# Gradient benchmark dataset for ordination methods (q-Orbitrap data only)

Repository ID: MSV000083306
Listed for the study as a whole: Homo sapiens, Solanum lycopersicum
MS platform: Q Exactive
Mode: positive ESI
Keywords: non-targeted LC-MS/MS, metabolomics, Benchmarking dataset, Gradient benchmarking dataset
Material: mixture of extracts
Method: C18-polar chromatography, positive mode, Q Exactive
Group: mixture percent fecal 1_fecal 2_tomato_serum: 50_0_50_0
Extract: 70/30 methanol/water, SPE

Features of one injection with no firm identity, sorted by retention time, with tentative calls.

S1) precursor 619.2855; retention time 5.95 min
79.914 = 6; 81.070 = 12 (C6H9+); 89.069 = 5; 95.086 = 16 (C7H11+); 98.976 = 6; 131.070 = 5 (C6H11O3+); 140.067 = 5; 203.053 = 10 (C6H12NaO6+); 241.081 = 5; 273.953 = 5; 283.020 = 100 (C6H13NaO9P+); 298.758 = 5; 317.179 = 11; 337.274 = 27 (C21H37O3+)
Annotation?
Probably LPI 18:2, C27H49O12P, as [M+Na]+. This scan alone may not settle the call. (p = 0.85)

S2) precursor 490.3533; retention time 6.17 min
79.054 = 7 (C6H7+); 81.070 = 10 (C6H9+); 85.029 = 100 (C4H5O2+); 91.054 = 10 (C7H7+); 93.070 = 8 (C7H9+); 95.086 = 7 (C7H11+); 105.070 = 7 (C8H9+); 107.085 = 11 (C8H11+); 147.117 = 7 (C11H15+); 168.950 = 6; 178.051 = 9 (C9H8NO3+); 196.060 = 11 (C9H10NO4+); 285.242 = 7 (C17H33O3+); 296.092 = 6; 358.255 = 7; 419.077 = 7; 472.308 = 20; 490.352 = 76 (C29H48NO5+ precursor)
What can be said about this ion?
Tentatively the lipid CAR 22:5;O (C29H47NO5, [M+H]+). (p = 0.77)

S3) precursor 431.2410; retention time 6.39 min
81.034 = 13 (C5H5O+); 81.070 = 10 (C6H9+); 82.898 = 4; 95.086 = 5 (C7H11+); 119.086 = 6 (C9H11+); 131.086 = 5 (C10H11+); 133.101 = 5 (C10H13+); 151.075 = 10 (C9H11O2+); 191.107 = 5 (C12H15O2+); 195.138 = 18 (C12H19O2+); 196.141 = 8; 254.818 = 4; 267.889 = 4; 273.221 = 5 (C19H29O+); 329.209 = 21 (C19H30NaO3+); 366.238 = 5; 431.241 = 100 (C23H36NaO6+ precursor)
What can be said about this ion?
Tentative composition C23H36NaO6+. (p = 0.56)

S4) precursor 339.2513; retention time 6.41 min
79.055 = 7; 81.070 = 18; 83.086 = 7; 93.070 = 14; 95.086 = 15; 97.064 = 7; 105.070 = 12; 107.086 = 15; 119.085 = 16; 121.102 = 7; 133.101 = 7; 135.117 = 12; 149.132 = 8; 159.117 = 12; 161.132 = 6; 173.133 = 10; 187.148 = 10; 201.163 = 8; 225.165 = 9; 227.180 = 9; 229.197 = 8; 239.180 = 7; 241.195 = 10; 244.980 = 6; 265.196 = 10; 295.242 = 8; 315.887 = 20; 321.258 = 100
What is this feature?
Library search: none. Formula: undetermined. Fragments with one fitting formula: 161.132 C12H17+, 149.132 C11H17+, 135.117 C10H15+, 133.101 C10H13+, 119.085 C9H11+, 107.086 C8H11+, 105.070 C8H9+, 97.064 C6H9O+, 95.086 C7H11+, 93.070 C7H9+, 83.086 C6H11+, 81.070 C6H9+, 79.055 C6H7+.

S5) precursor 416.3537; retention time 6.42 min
70.065 = 3 (C4H8N+); 76.901 = 2; 91.054 = 2 (C7H7+); 95.086 = 2 (C7H11+); 105.070 = 3 (C8H9+); 114.092 = 2 (C6H12NO+); 119.086 = 18 (C9H11+); 120.089 = 11; 126.128 = 3 (C8H16N+); 133.101 = 2 (C10H13+); 135.117 = 2 (C10H15+); 145.102 = 2 (C11H13+); 147.117 = 4 (C11H15+); 159.117 = 4 (C12H15+); 161.133 = 18 (C12H17+); 255.210 = 9 (C19H27+); 273.222 = 6 (C19H29O+); 398.341 = 10 (C27H44NO+ (loss of H2O)); 416.353 = 100 (C27H46NO2+ precursor)
Which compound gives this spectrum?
[M+H]+ of C27H45NO2; probably Tomatidine, CC1CCC2(NC1)OC1CC3C4CCC5CC(O)CCC5(C)C4CCC3(C)C1C2C or a near isomer. Likely class: Steroids and steroid derivatives. (p = 0.82).
Possible structures for C27H45NO2 [M+H]+ (probability): 0.24 Tomatidine, CC1CCC2(NC1)OC1CC3C4CCC5CC(O)CCC5(C)C4CCC3(C)C1C2C; 0.06 CC1=C(CCC(C)CN)OC2CC3C4CCC5CC(O)CCC5(C)C4CCC3(C)C12; 0.70 not listed

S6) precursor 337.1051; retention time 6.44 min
79.054 = 56 (C6H7+); 81.034 = 19 (C5H5O+); 81.070 = 100 (C6H9+); 82.073 = 14; 83.049 = 13 (C5H7O+); 83.086 = 17 (C6H11+); 91.054 = 31 (C7H7+); 93.070 = 69 (C7H9+); 95.049 = 17 (C6H7O+); 95.086 = 72 (C7H11+); 96.089 = 20; 97.065 = 11 (C6H9O+); 105.070 = 23 (C8H9+); 107.086 = 34 (C8H11+); 109.101 = 29 (C8H13+); 111.080 = 11 (C7H11O+); 119.086 = 14 (C9H11+); 121.101 = 41; 123.117 = 14; 131.086 = 10 (C10H11+); 133.101 = 29 (C10H13+); 135.117 = 39 (C10H15+); 147.117 = 16 (C11H15+); 149.132 = 19; 159.117 = 11 (C12H15+); 161.133 = 10; 262.223 = 13; 337.105 = 52 (C18H18NaO5+ precursor)
Which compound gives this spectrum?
Ion C18H18NaO5+, likely [M+Na]+ of C18H18O5; structure open. (p = 0.77)

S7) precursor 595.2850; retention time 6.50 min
71.086 = 11 (C5H11+); 85.101 = 13 (C6H13+); 154.142 = 5; 176.993 = 14 (C3H7NaO5P+); 203.052 = 12; 265.009 = 24 (C6H11NaO8P+); 283.018 = 61 (C6H13NaO9P+); 304.372 = 6; 313.274 = 52 (C19H37O3+); 376.209 = 6; 415.222 = 66 (C19H37NaO6P+); 595.285 = 100 (C25H49NaO12P+ precursor)
Identity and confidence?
Probably LPI 16:0, C25H49O12P, as [M+Na]+. (p = 0.82)

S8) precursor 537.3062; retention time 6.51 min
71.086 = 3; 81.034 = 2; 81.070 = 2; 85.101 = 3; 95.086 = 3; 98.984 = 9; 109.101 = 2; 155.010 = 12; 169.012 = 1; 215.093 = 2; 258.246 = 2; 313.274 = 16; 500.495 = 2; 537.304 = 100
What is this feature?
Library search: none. Formula: undetermined. Fragments with one fitting formula: 109.101 C8H13+, 95.086 C7H11+, 85.101 C6H13+, 81.070 C6H9+, 81.034 C5H5O+, 71.086 C5H11+.

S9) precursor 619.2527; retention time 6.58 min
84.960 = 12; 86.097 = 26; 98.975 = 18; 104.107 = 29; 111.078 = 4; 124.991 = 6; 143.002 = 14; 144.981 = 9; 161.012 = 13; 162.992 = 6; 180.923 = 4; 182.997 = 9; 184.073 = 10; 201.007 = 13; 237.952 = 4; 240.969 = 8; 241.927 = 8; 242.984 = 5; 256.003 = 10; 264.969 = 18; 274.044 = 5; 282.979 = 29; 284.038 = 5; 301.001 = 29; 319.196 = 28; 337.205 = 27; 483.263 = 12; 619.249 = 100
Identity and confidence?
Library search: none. Formula: undetermined. Fragments with one fitting formula: 104.107 C5H14NO+, 86.097 C5H12N+.

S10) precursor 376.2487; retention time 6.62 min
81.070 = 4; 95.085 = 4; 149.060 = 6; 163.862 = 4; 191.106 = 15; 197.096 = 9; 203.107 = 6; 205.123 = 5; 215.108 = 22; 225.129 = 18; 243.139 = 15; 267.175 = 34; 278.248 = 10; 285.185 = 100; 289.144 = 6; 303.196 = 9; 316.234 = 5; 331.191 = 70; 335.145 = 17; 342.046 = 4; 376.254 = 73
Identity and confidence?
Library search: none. Tentative formulas, best first: C22H34NO4+, score 0.87. Under C22H34NO4+: fragments: 331.191 C20H27O4+, 303.196 C19H27O3+, 289.144 C17H21O4+, 285.185 C19H25O2+, 278.248 C18H32NO+, 267.175 C19H23O+, 243.139 C16H19O2+, 215.108 C14H15O2+, 205.123 C13H17O2+, 203.107 C13H15O2+, 197.096 C14H13O+, 191.106 C12H15O2+, 149.060 C9H9O2+, 95.085 C7H11+, 81.070 C6H9+. Losses from the precursor: C2H7N to 331.191, C3H9NO2 to 285.185.

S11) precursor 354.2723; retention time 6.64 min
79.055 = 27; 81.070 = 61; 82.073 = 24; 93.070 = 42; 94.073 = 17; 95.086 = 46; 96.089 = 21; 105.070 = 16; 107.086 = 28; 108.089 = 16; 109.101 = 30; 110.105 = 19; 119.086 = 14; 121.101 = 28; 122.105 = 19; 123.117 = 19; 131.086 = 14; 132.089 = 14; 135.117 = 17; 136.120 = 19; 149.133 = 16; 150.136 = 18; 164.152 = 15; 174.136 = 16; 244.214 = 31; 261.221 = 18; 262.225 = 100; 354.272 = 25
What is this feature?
The ion is C21H37O4+. What was isolated is the M+1 isotope of that ion. (p = 0.96)

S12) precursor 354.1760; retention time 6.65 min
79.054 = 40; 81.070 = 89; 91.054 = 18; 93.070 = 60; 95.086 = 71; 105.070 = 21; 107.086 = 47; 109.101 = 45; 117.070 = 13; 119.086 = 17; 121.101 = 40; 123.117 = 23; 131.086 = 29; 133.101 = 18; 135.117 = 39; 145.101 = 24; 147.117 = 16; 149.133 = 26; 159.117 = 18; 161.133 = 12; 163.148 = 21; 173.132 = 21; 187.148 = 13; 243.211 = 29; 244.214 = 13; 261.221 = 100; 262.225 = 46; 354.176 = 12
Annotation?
Ion C20H26NaO4+, likely [M+Na]+ of C20H26O4; structure open. What was isolated is the M+1 isotope of that ion. (p = 0.72)

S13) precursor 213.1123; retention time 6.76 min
73.065 = 69 (C4H9O+); 80.932 = 10; 81.034 = 14 (C5H5O+); 81.085 = 6; 88.076 = 10; 95.050 = 10 (C6H7O+); 97.065 = 12 (C6H9O+); 109.028 = 26 (C6H5O2+); 121.958 = 35; 121.965 = 6; 124.052 = 15 (C7H8O2+•); 125.060 = 13 (C7H9O2+ (loss of C4H8O2)); 130.958 = 43; 139.039 = 64 (C7H7O3+ (loss of C4H10O)); 141.055 = 86 (C7H9O3+ (loss of C4H8O)); 148.969 = 100; 166.977 = 7; 166.989 = 9; 213.113 = 67 (C11H17O4+ precursor)
Best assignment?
The ion is C11H17O4+. (p = 0.93)

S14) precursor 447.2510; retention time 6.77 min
71.086 = 12 (C5H11+); 79.055 = 8 (C6H7+); 81.070 = 21 (C6H9+); 83.086 = 33 (C6H11+); 93.070 = 8 (C7H9+); 95.086 = 12 (C7H11+); 97.065 = 7 (C6H9O+); 97.101 = 28 (C7H13+); 98.984 = 52 (H4O4P+); 107.086 = 7 (C8H11+); 109.076 = 12; 110.096 = 8; 111.116 = 6 (C8H15+); 118.862 = 5; 121.101 = 12; 137.000 = 98 (C3H6O4P+); 151.075 = 6 (C9H11O2+); 155.010 = 79 (C3H8O5P+); 184.964 = 5; 193.026 = 12 (C6H10O5P+); 211.038 = 8; 237.221 = 12 (C16H29O+); 311.258 = 60 (C19H35O3+); 317.697 = 5; 390.733 = 6; 429.389 = 25; 447.251 = 100 (C22H40O7P+ precursor)
Identity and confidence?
Tentative composition C22H40O7P+. Likely class: Glycerophospholipids. (p = 0.78)

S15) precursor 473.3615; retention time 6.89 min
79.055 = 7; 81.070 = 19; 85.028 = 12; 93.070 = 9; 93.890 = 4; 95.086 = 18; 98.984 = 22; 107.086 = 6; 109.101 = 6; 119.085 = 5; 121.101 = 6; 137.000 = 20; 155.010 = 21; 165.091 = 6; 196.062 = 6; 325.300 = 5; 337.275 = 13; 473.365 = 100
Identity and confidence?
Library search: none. Formula: undetermined. Fragments with one fitting formula: 165.091 C10H13O2+, 119.085 C9H11+, 109.101 C8H13+, 107.086 C8H11+, 95.086 C7H11+, 93.070 C7H9+, 85.028 C4H5O2+, 81.070 C6H9+, 79.055 C6H7+.

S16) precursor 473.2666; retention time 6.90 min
79.055 = 38 (C6H7+); 81.070 = 68 (C6H9+); 85.029 = 100 (C4H5O2+); 91.054 = 27 (C7H7+); 93.070 = 27 (C7H9+); 95.086 = 48 (C7H11+); 98.984 = 43 (H4O4P+); 105.070 = 16 (C8H9+); 107.086 = 15 (C8H11+); 109.101 = 31 (C8H13+); 121.101 = 20; 135.117 = 19 (C10H15+); 137.000 = 49 (C3H6O4P+); 137.096 = 18 (C9H13O+); 145.101 = 17 (C11H13+); 149.095 = 14 (C10H13O+); 149.133 = 12 (C11H17+); 155.011 = 57 (C3H8O5P+); 163.148 = 14 (C12H19+); 178.050 = 19; 189.166 = 14; 196.061 = 22; 197.080 = 13 (C10H13O4+); 211.036 = 26 (C6H12O6P+); 276.142 = 12; 337.273 = 23 (C21H37O3+); 431.874 = 12; 473.265 = 23 (C24H42O7P+ precursor)
Best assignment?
Tentative composition C24H42O7P+. (p = 0.52)

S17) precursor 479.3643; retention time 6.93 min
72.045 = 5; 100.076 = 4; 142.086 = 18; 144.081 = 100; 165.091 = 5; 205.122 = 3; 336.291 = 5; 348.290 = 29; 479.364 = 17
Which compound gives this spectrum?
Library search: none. Tentative formulas, best first: C31H47N2O2+, score 0.52. The first would be C31H46N2O2 as [M+H]+. Under C31H47N2O2+: assigned ions: 348.290 C22H38NO2+, 165.091 C10H13O2+, 144.081 C10H10N+, 142.086 C7H12NO2+, 72.045 C3H6NO+.

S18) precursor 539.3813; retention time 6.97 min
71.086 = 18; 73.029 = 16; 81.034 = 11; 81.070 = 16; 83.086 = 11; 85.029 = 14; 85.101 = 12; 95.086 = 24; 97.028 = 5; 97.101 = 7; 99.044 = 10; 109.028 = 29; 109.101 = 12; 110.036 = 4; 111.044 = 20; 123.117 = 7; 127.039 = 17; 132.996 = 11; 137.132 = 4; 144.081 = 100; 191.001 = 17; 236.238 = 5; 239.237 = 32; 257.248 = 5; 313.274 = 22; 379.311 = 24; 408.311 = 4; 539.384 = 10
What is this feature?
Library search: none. Tentative formulas, best first: C28H51N4O6+, score 0.55. The first would be C28H50N4O6 as [M+H]+. Under C28H51N4O6+: main product ions: 379.311 C26H39N2+, 313.274 C19H37O3+, 257.248 C16H33O2+, 239.237 C16H31O+, 236.238 C16H30N+, 144.081 C10H10N+, 127.039 C6H7O3+, 123.117 C9H15+, 111.044 C6H7O2+, 109.101 C8H13+, 109.028 C6H5O2+, 99.044 C5H7O2+, 97.101 C7H13+, 97.028 C5H5O2+, 95.086 C7H11+, 85.101 C6H13+, 85.029 C4H5O2+, 83.086 C6H11+, 81.070 C6H9+, 81.034 C5H5O+, 73.029 C3H5O2+, 71.086 C5H11+.

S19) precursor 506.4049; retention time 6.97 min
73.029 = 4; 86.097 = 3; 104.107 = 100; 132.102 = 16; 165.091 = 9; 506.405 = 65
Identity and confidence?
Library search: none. Tentative formulas, best first: C27H56NO7+, score 0.71. Under C27H56NO7+: peaks explained: 165.091 C10H13O2+, 73.029 C3H5O2+.
